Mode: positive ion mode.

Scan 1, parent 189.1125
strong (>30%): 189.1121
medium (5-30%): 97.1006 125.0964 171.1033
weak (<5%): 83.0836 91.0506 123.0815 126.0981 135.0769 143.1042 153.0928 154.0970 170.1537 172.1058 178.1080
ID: Ion formula C9H17O4+; adduct and structure open. This scan alone may not settle the call. Elutes at 187 s.

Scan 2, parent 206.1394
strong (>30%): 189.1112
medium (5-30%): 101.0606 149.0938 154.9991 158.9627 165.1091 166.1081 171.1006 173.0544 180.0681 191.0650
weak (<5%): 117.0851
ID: Likely Azelaic acid, O=C(O)CCCCCCCC(=O)O (C9H16O4, [M+NH4]+). Likely class: Fatty Acyls. This scan alone may not settle the call. Elutes at 187 s.
Assigned peaks: 189.1112 = C9H17O4+ (loss of NH3) | 171.1006 = C9H15O3+ (loss of H2O + NH3) | 166.1081 = C6H16NO4+ (loss of C3H4) | 101.0606 = C5H9O2+ (*CCCCC(=O)O)
Ranked candidates for C9H16O4 [M+NH4]+: Azelaic acid, O=C(O)CCCCCCCC(=O)O 0.78 | none of these 0.22

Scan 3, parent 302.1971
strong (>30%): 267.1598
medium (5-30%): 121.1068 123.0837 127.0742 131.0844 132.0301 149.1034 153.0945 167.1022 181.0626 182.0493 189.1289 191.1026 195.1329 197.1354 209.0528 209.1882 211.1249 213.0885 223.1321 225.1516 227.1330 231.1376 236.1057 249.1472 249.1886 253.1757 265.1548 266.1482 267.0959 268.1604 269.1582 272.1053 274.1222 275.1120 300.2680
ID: Tentative composition C15H28NO5+. Elutes at 190 s.

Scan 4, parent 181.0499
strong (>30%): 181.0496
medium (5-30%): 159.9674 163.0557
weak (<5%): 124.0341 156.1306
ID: Tentative composition C9H9O4+. This scan alone may not settle the call. Elutes at 197 s.

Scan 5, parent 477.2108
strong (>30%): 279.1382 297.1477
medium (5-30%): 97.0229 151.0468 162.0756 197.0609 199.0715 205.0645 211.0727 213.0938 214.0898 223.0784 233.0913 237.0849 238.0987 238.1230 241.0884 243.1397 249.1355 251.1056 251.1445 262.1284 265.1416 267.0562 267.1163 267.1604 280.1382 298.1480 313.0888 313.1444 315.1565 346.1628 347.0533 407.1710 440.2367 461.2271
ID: Tentative composition C25H33O9+. Elutes at 198 s.
Assigned peaks: 407.1710 = C21H27O8+ (loss of C4H6O) | 315.1565 = C19H23O4+ (loss of C6H10O5) | 313.1444 = C19H21O4+ (loss of C6H12O5) | 313.0888 = C14H17O8+ (loss of C11H16O) | 297.1477 = C19H21O3+ (loss of C6H12O6) | 279.1382 = C19H19O2+ (loss of C6H14O7) | 267.1604 = C15H23O4+ | 265.1416 = C15H21O4+ | 251.1445 = C18H19O+ | 251.1056 = C17H15O2+ | 205.0645 = C15H9O+ | 197.0609 = C13H9O2+

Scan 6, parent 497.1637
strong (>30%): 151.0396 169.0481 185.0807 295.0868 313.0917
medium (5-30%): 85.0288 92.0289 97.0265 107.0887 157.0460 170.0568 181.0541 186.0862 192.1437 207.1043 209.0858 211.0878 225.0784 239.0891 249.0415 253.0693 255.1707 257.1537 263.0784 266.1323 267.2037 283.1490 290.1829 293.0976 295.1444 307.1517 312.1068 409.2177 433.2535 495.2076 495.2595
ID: Likely formula C23H28O12 ([M+H]+, ion C23H29O12+). Likely class: Tannins. Elutes at 199 s.
Assigned peaks: 313.0917 = C14H17O8+ (loss of C9H12O4) | 307.1517 = C17H23O5+ (loss of C6H6O7) | 283.1490 = C22H19+ | 257.1537 = C17H21O2+ | 253.0693 = C12H13O6+ | 239.0891 = C12H15O5+ | 185.0807 = C9H13O4+ | 169.0481 = C8H9O4+ | 151.0396 = C8H7O3+ | 85.0288 = C4H5O2+
Ranked candidates for C23H28O12 [M+H]+: COc1cc(C(=O)OCC2OC(Oc3cc(OC)c(OC)c(OC)c3)C(O)C(O)C2O)ccc1O 0.15 | none of these 0.85

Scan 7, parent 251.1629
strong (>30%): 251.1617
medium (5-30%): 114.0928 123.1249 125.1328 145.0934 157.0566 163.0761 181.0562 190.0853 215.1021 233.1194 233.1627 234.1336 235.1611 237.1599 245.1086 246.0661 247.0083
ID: Ion formula C15H23O3+; adduct and structure open. This scan alone may not settle the call. Elutes at 202 s.

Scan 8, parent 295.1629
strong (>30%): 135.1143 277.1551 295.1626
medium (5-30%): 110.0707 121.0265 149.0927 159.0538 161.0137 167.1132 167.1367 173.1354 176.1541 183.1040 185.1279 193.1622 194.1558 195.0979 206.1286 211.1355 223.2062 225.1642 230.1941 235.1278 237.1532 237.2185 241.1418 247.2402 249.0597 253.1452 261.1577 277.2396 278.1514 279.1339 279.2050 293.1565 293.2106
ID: Tentative composition C15H23N2O4+. This scan alone may not settle the call. Elutes at 203 s.

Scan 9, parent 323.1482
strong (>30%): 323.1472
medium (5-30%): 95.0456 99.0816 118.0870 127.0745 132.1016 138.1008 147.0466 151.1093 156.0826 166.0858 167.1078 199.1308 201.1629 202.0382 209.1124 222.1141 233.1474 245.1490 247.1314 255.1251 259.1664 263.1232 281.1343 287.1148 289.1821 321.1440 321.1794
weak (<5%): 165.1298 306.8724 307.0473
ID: Tentative composition C17H23O6+. The call may need more than this one scan. Elutes at 208 s.

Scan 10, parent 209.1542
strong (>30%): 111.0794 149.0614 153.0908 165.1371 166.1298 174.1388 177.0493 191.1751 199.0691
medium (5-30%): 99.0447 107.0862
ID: Precursor loses C4H8 to 153.0908. Low-mass fragments fit 107.0862 C8H11+, 99.0447 C5H7O2+. Elutes at 208 s.

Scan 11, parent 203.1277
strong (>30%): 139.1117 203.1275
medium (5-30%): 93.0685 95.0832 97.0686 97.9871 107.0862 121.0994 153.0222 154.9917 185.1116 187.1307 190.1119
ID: Likely formula C10H18O4 ([M+H]+, ion C10H19O4+). Elutes at 211 s.

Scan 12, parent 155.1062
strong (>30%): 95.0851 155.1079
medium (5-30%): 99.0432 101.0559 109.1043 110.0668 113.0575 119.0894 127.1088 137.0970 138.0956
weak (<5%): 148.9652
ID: Precursor loses C4H8 to 99.0432, C2H4O2 to 95.0851. Formula candidates: C9H15O2+ (score 0.85, explains 37%). Assuming C9H15O2+: fragments: 137.0970 C9H13O+, 99.0432 C5H7O2+, 95.0851 C7H11+. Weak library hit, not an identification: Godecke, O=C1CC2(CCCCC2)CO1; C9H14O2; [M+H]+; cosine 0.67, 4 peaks. Elutes at 212 s.

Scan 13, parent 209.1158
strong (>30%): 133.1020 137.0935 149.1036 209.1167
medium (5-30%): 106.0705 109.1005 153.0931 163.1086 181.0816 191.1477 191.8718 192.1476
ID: Ion formula C12H17O3+; adduct and structure open. This scan alone may not settle the call. Elutes at 214 s.

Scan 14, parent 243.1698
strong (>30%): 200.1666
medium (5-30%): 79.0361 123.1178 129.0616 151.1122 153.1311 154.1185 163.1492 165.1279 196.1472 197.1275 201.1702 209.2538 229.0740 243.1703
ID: Ion formula C12H23N2O3+; adduct and structure open. This scan alone may not settle the call. Elutes at 214 s.

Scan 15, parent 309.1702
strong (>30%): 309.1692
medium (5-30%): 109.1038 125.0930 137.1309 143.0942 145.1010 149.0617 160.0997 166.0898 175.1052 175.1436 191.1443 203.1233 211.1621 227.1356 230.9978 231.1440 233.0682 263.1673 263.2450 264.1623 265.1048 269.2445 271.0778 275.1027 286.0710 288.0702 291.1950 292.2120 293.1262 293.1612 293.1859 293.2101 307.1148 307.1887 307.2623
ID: Tentative composition C17H25O5+. The call may need more than this one scan. Much of the strong signal is not assigned to this ion. Elutes at 214 s.

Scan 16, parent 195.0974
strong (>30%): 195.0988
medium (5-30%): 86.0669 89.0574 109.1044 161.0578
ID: Tentative composition C9H16NaO3+. This scan alone may not settle the call. Elutes at 225 s.

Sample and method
Source: Homo sapiens
Acquired on: maXis
Study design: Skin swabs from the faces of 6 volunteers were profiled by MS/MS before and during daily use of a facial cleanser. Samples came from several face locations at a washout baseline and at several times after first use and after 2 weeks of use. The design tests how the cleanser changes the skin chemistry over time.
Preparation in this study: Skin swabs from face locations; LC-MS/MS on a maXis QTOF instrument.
Time: day 14, 24 hours after use
Material: facial skin swab
Treatment: Colgate facial cleanser
Study: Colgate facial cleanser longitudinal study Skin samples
Tags: Facial cleanser, skin, temporal
Repository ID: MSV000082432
